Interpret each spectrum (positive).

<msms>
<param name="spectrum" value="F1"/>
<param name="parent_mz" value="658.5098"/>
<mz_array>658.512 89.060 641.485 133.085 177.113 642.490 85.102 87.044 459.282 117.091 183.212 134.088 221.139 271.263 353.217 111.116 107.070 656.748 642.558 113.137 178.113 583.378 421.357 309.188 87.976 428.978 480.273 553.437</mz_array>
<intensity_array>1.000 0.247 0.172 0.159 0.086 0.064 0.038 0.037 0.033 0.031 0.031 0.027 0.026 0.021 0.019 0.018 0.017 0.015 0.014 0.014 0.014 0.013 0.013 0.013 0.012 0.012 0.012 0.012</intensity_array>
<ion>"precursor" "C4H9O2+" "C33H69O11+ loss of NH3" "" "" "" "" "C4H7O2+" "C20H43O11+" "C6H13O2+" "" "" "C13H19NO2+•" "C17H35O2+" "C16H33O8+" "C8H15+" "C4H11O3+" "" "" "" "" "" "" "" "" "" "" ""</ion>
</msms>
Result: [M+NH4]+ of C33H68O11; a weak lead is C13-Alcohol-10-ethoxylate, CCCCCCCCCCCCCOCCOCCOCCOCCOCCOCCOCCOCCOCCOCCO or something close to it. Likely class: Organooxygen compounds. Eluted at 6.9 min.
Candidates for C33H68O11 [M+NH4]+, with the chance of each: C13-Alcohol-10-ethoxylate, CCCCCCCCCCCCCOCCOCCOCCOCCOCCOCCOCCOCCOCCOCCO, p=0.40; CC(C)CCCCCCCCCCOCCOCCOCCOCCOCCOCCOCCOCCOCCOCCO, p=0.07; not listed, p=0.53

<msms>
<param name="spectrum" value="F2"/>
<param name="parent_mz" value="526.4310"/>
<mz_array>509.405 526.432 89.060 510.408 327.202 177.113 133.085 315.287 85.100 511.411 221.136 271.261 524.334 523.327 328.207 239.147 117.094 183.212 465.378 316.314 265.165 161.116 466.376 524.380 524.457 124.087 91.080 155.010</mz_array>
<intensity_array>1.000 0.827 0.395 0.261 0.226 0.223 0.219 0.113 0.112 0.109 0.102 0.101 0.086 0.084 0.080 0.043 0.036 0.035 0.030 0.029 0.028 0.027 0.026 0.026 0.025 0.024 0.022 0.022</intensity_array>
<ion>"C27H57O8+ loss of NH3" "precursor" "" "" "C14H31O8+" "" "" "" "" "" "" "" "" "" "" "" "" "" "" "" "" "" "" "" "" "" "" ""</ion>
</msms>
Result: Ion formula probably C27H60NO8+. This ion alone may not settle the call. Eluted at 6.9 min.

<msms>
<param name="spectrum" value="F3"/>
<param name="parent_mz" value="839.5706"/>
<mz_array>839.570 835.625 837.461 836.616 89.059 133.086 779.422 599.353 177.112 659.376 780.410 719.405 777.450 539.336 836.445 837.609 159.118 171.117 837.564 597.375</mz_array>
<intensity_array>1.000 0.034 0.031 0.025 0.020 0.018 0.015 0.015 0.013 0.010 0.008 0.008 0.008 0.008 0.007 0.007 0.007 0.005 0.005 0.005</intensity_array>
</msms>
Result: Ion formula probably C41H84NaO15+. This ion alone may not settle the call. Eluted at 6.8 min.

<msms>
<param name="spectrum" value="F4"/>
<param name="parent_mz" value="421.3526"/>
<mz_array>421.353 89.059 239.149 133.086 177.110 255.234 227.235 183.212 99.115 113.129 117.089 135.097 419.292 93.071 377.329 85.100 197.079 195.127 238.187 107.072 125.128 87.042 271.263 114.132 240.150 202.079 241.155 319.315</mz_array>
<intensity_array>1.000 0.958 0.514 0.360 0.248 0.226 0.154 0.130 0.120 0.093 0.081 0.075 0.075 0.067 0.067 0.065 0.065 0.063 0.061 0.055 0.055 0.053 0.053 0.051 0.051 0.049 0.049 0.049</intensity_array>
<ion>"precursor" "" "C10H23O6+" "" "" "" "" "" "" "" "" "" "" "C7H9+" "" "C6H13+" "" "" "" "" "" "" "C17H35O2+" "" "" "" "" ""</ion>
</msms>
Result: C23H49O6+; most likely C23H48O6 as [M+H]+. No structure assigned. Likely class: Organooxygen compounds. This scan alone may not settle the call. Eluted at 7.0 min.
Candidates for C23H48O6 [M+H]+, with the chance of each: 2-[2-[2-[2-(2-tridecoxyethoxy)ethoxy]ethoxy]ethoxy]ethanol, CCCCCCCCCCCCCOCCOCCOCCOCCOCCO, p=0.44; not listed, p=0.56

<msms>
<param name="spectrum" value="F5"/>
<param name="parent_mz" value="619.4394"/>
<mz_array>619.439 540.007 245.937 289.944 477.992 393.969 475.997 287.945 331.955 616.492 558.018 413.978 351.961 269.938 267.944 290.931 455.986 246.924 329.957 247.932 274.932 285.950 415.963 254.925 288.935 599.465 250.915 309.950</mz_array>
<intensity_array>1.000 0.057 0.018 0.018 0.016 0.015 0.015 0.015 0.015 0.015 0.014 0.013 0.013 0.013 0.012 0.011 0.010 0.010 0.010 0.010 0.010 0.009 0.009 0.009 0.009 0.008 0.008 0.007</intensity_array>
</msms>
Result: Composition C31H64NaO10+; not identified further. This ion alone may not settle the call. Eluted at 6.9 min.

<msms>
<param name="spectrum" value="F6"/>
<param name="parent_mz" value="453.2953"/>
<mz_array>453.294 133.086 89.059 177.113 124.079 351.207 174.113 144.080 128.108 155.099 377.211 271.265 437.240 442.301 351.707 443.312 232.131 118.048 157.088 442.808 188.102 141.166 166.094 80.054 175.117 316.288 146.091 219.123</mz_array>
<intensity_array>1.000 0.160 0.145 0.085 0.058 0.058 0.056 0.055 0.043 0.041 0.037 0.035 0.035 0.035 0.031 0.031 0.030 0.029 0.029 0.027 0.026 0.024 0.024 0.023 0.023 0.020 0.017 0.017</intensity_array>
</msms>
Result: Tentative formulas, best first: C24H41N2O6+ 0.10. Fragments with one fitting formula: 89.059 C4H9O2+. Commonly read as 89.059 (polyethylene glycol unit), though other structures fit. Eluted at 6.8 min.

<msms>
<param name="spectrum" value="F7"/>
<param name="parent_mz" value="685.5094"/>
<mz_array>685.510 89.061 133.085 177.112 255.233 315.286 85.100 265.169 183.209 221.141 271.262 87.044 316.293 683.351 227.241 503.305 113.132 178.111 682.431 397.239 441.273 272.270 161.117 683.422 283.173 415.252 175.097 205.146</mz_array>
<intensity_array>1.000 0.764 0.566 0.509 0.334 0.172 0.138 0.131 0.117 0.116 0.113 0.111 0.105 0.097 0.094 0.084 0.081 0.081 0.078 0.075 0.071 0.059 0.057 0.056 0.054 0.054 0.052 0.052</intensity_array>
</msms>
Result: Ion formula probably C35H73O12+. This ion alone may not settle the call. Eluted at 6.9 min.

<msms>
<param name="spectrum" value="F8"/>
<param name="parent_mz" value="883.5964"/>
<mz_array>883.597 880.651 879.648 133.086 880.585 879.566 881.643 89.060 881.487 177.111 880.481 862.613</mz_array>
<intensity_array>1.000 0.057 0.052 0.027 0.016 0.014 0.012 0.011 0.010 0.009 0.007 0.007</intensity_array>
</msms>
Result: Ion formula probably C43H88NaO16+. This ion alone may not settle the call. Eluted at 6.8 min.

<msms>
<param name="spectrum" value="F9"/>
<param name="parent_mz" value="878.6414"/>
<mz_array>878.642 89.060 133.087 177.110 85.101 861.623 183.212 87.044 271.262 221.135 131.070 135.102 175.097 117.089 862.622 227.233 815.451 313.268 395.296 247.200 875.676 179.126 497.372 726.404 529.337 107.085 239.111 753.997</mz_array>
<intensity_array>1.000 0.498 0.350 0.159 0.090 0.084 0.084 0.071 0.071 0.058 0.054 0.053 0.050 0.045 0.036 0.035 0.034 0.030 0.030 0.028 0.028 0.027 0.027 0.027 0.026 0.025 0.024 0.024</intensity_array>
<ion>"precursor" "C4H9O2+" "" "" "C6H13+" "" "" "C4H7O2+" "C17H35O2+" "" "C6H11O3+" "" "C8H15O4+" "" "" "" "" "" "C27H39O2+" "" "" "" "" "" "" "C8H11+" "C9H19O7+" ""</ion>
</msms>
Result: C43H92NO16+; most likely C43H88O16 as [M+NH4]+. No structure assigned. This scan alone may not settle the call. Eluted at 6.8 min.
Candidates for C43H88O16 [M+NH4]+, with the chance of each: CCCCCCCCCCCCCOCCOCCOCCOCCOCCOCCOCCOCCOCCOCCOCCOCCOCCOCCOCCO, p=0.30; not listed, p=0.70

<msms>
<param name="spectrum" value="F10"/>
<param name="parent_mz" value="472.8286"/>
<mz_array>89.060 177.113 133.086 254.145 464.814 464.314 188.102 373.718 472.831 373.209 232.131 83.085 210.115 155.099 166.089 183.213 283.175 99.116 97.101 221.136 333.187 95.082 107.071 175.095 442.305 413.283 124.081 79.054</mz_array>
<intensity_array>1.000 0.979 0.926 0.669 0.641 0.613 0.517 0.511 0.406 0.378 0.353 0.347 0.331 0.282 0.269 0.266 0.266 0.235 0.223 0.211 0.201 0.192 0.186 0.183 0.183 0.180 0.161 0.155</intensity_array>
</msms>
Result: Fragments with one fitting formula: 107.071 C4H11O3+, 97.101 C7H13+, 89.060 C4H9O2+, 83.085 C6H11+, 79.054 C6H7+. Commonly read as 89.060 (polyethylene glycol unit), though other structures fit. Eluted at 6.8 min.

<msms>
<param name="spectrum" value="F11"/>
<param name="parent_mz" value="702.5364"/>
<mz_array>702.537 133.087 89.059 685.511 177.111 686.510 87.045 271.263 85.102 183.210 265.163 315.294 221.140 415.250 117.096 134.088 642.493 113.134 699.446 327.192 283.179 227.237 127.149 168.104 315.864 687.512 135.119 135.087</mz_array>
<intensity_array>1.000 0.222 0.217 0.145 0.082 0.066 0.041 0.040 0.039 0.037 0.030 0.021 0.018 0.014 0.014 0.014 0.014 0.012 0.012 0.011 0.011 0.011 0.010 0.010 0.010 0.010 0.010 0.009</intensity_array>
<ion>"precursor" "" "C4H9O2+" "C35H73O12+ loss of NH3" "" "" "C4H7O2+" "C17H35O2+" "C6H13+" "C13H27+" "C12H25O6+" "" "" "" "" "" "" "" "" "" "" "C15H31O+" "" "" "" "" "" ""</ion>
</msms>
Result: [M+NH4]+ of C35H72O12; a weak lead is CCCCCCCCCCCCCOCCOCCOCCOCCOCCOCCOCCOCCOCCOCCOCCO or something close to it. Likely class: Organooxygen compounds. Eluted at 6.8 min.
Candidates for C35H72O12 [M+NH4]+, with the chance of each: CCCCCCCCCCCCCOCCOCCOCCOCCOCCOCCOCCOCCOCCOCCOCCO, p=0.41; CC(C)CCCCCCCCCCOCCOCCOCCOCCOCCOCCOCCOCCOCCOCCOCCO, p=0.07; not listed, p=0.52

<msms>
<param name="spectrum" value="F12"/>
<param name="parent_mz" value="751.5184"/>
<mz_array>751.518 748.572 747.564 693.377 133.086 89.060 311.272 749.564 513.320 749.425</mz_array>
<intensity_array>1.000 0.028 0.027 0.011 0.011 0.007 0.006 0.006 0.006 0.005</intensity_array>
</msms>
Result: Ion formula probably C37H76NaO13+. This ion alone may not settle the call. Eluted at 6.8 min.

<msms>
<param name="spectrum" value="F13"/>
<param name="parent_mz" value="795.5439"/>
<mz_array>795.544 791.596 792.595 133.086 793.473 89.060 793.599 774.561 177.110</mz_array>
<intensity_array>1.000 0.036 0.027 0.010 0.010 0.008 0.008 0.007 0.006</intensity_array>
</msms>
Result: Ion formula probably C39H80NaO14+. This ion alone may not settle the call. Eluted at 6.8 min.

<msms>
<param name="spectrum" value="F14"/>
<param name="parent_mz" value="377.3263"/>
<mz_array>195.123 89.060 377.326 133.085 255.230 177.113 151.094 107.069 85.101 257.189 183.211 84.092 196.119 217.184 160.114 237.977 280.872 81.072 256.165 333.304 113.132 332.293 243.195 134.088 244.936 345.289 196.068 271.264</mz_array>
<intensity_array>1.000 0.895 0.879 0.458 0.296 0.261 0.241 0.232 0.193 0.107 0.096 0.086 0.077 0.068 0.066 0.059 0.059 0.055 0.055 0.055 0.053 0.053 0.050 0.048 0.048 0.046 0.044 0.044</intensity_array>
<ion>"C8H19O5+" "" "precursor" "" "" "" "" "C4H11O3+" "C6H13+" "" "C13H27+" "" "" "" "" "" "" "" "" "" "C8H17+" "" "" "" "" "" "" "C17H35O2+"</ion>
</msms>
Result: [M+H]+ of C21H44O5; a weak lead is 2-[2-[2-(2-tridecoxyethoxy)ethoxy]ethoxy]ethanol, CCCCCCCCCCCCCOCCOCCOCCOCCO or something close to it. Likely class: Organooxygen compounds. This scan alone may not settle the call. Eluted at 7.0 min.
Candidates for C21H44O5 [M+H]+, with the chance of each: 2-[2-[2-(2-tridecoxyethoxy)ethoxy]ethoxy]ethanol, CCCCCCCCCCCCCOCCOCCOCCOCCO, p=0.56; not listed, p=0.44

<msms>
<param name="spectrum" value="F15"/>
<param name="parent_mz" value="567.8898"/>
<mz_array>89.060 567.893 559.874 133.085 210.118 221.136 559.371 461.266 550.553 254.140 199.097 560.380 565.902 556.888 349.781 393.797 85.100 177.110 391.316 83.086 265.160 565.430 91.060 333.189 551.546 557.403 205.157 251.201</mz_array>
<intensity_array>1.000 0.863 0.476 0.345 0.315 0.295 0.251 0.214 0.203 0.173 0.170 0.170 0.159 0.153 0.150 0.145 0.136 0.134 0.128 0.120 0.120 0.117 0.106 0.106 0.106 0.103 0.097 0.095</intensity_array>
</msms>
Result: Fragments with one fitting formula: 89.060 C4H9O2+, 85.100 C6H13+, 83.086 C6H11+. Commonly read as 89.060 (polyethylene glycol unit), though other structures fit. Eluted at 7.0 min.

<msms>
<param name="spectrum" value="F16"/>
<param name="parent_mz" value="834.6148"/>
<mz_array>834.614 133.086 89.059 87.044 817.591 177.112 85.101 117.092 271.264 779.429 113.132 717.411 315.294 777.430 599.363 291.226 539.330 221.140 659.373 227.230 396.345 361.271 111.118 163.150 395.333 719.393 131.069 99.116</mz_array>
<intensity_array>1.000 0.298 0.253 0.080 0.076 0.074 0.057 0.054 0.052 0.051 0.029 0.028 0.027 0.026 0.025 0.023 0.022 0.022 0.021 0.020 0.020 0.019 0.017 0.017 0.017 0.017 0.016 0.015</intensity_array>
<ion>"precursor" "" "C4H9O2+" "C4H7O2+" "C41H85O15+ loss of NH3" "" "C6H13+" "C6H13O2+" "C17H35O2+" "" "C8H17+" "" "" "" "" "" "" "" "" "" "C24H46NO3+" "C23H37O3+" "" "" "" "" "" "C7H15+"</ion>
</msms>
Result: [M+NH4]+ of C41H84O15; a weak lead is CCCCCCCCCCCCCOCCOCCOCCOCCOCCOCCOCCOCCOCCOCCOCCOCCOCCOCCO or something close to it. Likely class: Organooxygen compounds. Eluted at 6.8 min.
Candidates for C41H84O15 [M+NH4]+, with the chance of each: CCCCCCCCCCCCCOCCOCCOCCOCCOCCOCCOCCOCCOCCOCCOCCOCCOCCOCCO, p=0.37; CC(C)CCCCCCCCCCOCCOCCOCCOCCOCCOCCOCCOCCOCCOCCOCCOCCOCCOCCO, p=0.05; not listed, p=0.58

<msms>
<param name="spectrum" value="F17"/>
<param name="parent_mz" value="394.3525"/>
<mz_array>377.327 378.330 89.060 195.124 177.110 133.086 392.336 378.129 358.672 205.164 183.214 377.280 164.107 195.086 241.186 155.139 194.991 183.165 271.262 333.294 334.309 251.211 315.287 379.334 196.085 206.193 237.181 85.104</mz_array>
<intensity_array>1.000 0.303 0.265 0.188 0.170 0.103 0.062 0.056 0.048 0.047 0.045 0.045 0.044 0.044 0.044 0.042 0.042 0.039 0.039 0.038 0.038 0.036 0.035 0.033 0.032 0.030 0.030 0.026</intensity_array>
<ion>"C21H45O5+ loss of NH3" "" "" "" "" "" "" "" "" "" "" "" "" "" "" "" "" "" "" "" "" "" "" "" "" "" "" ""</ion>
</msms>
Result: Ion formula probably C21H48NO5+. This scan alone may not settle the call. Eluted at 7.0 min.

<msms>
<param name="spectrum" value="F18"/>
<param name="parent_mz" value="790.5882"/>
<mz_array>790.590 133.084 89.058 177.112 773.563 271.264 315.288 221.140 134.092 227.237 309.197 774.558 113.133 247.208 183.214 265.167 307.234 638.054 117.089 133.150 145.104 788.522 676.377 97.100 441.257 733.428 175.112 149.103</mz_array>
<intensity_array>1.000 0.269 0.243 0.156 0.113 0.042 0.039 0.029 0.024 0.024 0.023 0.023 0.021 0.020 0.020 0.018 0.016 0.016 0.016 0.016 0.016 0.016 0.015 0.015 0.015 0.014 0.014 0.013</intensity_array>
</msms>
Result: Ion formula probably C39H84NO14+. This scan alone may not settle the call. Eluted at 6.8 min.

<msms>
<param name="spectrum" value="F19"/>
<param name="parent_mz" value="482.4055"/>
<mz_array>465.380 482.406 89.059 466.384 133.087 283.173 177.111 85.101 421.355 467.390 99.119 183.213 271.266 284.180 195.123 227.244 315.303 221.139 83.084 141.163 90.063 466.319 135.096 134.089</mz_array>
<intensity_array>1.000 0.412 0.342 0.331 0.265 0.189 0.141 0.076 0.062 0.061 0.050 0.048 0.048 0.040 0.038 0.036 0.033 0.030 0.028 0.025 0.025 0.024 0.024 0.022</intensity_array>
<ion>"C25H53O7+ loss of NH3" "precursor" "" "" "" "C12H27O7+" "" "C6H13+" "" "" "" "" "" "" "" "" "" "" "" "" "" "" "" ""</ion>
</msms>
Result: C25H56NO7+; most likely C25H52O7 as [M+NH4]+. No structure assigned. Likely class: Organooxygen compounds. Eluted at 6.9 min.
Candidates for C25H52O7 [M+NH4]+, with the chance of each: CCCCCCCCCCCCCOCCOCCOCCOCCOCCOCCO, p=0.33; CC(C)CCCCCCCCCCOCCOCCOCCOCCOCCOCCO, p=0.15; not listed, p=0.52

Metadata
Organism: Homo sapiens
Instrument: maXis
Study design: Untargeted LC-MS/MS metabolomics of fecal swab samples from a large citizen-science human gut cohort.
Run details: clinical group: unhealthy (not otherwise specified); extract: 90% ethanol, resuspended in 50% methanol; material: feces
Project: AmericanGut3K dataset
MassIVE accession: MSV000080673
